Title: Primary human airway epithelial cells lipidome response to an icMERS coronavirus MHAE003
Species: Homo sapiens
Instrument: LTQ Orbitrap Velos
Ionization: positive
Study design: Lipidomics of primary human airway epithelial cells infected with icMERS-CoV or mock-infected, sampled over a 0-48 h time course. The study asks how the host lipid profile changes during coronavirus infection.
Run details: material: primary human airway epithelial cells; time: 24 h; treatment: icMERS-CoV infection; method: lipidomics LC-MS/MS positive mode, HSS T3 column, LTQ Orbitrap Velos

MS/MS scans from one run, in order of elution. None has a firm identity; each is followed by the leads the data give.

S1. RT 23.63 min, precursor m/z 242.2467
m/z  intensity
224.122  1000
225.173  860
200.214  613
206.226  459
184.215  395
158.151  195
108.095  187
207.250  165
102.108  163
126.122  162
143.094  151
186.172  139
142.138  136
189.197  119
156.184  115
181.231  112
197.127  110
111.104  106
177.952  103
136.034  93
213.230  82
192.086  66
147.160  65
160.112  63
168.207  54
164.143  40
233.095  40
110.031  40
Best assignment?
Best ion formula, uncertain: C15H32NO+. A better scan would help confirm this. Much of the strong signal is not assigned to this ion.

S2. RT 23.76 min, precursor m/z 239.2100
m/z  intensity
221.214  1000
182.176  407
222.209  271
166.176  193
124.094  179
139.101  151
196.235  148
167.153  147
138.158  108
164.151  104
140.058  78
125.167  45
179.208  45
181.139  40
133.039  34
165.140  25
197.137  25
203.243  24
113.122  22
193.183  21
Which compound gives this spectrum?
Best ion formula, uncertain: C14H27N2O+. A better scan would help confirm this. Much of the strong signal is not assigned to this ion.

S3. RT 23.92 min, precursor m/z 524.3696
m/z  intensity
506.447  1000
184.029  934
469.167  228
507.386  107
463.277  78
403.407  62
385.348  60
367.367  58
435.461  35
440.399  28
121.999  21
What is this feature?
Best ion formula, uncertain: C26H55NO7P+. Much of the strong signal is not assigned to this ion.

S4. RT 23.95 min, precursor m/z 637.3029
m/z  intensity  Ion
581.241  1000  C29H43O8P2+ (loss of C4H8)
525.179  373  C25H35O8P2+
393.085  147  C15H23O8P2+
637.303  138  precursor
337.023  61  C11H15O8P2+
469.116  43  C21H27O8P2+
Annotation?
Best ion formula, uncertain: C33H51O8P2+. This ion alone may not settle the call.

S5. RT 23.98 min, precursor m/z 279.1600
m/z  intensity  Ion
149.023  1000  C8H5O3+
109.101  22
What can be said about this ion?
[M+H]+ of C16H22O4; a weak lead is Dibutyl phthalate, CCCCOC(=O)c1ccccc1C(=O)OCCCC or something close to it.
Structure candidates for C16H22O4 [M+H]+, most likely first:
- Dibutyl phthalate, CCCCOC(=O)c1ccccc1C(=O)OCCCC: 0.52
- Diisobutyl phthalate, CC(C)COC(=O)c1ccccc1C(=O)OCC(C)C: 0.07
- MEHP, CCCCC(CC)COC(=O)c1ccccc1C(=O)O: 0.05
- something else: 0.36

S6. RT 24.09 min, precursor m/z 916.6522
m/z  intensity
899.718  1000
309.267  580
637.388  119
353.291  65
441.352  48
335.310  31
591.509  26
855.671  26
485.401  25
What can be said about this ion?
Best ion formula, uncertain: C46H94NO16+. A better scan would help confirm this. Much of the strong signal is not assigned to this ion.

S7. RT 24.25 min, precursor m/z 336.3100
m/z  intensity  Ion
336.311  1000  precursor
112.062  798
224.186  592  C11H22N5+
Identity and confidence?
[M+H]+ of C19H37N5; best candidate, uncertain: CC(C)(C)CC(C)(C)Nc1ncnc(NC(C)(C)CC(C)(C)C)n1. Class: Triazines.
Structure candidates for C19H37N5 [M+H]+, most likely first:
- CC(C)(C)CC(C)(C)Nc1ncnc(NC(C)(C)CC(C)(C)C)n1: 0.66
- 2-N,4-N-bis(2-ethylhexyl)-1,3,5-triazine-2,4-diamine, CCCCC(CC)CNc1ncnc(NCC(CC)CCCC)n1: 0.06
- CCC(C)(C)C(C)(C)Nc1ncnc(NC(C)(C)C(C)(C)CC)n1: 0.05
- something else: 0.23

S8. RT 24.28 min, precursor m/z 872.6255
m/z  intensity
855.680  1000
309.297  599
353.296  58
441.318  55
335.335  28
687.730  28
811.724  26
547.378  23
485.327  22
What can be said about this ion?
The ion is C44H90NO15+. A better scan would help confirm this. Much of the strong signal is not assigned to this ion.
